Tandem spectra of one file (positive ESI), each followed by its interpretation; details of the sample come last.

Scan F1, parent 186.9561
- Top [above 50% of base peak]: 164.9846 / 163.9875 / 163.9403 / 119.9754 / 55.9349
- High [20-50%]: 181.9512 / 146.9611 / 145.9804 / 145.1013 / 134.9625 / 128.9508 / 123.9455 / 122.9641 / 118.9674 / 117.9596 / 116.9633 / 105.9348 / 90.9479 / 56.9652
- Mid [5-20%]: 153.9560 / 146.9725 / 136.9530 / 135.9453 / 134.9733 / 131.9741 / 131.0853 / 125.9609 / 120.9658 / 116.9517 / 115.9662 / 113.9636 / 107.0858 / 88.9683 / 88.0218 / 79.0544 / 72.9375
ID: Reads as inorganic or metal-containing ion. (p = 0.80). RT = 432 s

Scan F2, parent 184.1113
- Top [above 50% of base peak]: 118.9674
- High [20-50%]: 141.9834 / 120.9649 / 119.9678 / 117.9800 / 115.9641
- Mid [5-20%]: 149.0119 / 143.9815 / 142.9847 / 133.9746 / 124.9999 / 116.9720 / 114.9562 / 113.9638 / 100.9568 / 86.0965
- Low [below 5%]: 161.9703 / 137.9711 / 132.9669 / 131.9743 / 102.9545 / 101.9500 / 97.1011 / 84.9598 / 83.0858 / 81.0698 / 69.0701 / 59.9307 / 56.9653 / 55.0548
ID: Reads as inorganic or metal-containing ion. (p = 0.80). RT = 427 s

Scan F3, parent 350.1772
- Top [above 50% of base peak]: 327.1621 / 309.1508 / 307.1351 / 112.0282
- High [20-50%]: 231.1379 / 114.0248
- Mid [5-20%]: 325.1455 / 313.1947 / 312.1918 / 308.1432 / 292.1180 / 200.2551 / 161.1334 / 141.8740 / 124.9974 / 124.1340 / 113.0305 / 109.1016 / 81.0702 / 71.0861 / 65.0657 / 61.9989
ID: By mass alone: 109.1016 C8H13+, 81.0702 C6H9+, 71.0861 C5H11+. RT = 425 s

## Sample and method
Source: Mus musculus
Acquired on: Q Exactive
Preparation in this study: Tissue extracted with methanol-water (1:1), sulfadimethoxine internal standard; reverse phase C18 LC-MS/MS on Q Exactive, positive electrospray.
Sample: extract: methanol-water (1:1); method: reverse phase C18, positive ESI, Q Exactive; material: stomach
Project: ABX 3D Mouse Plates 1-16
Accession: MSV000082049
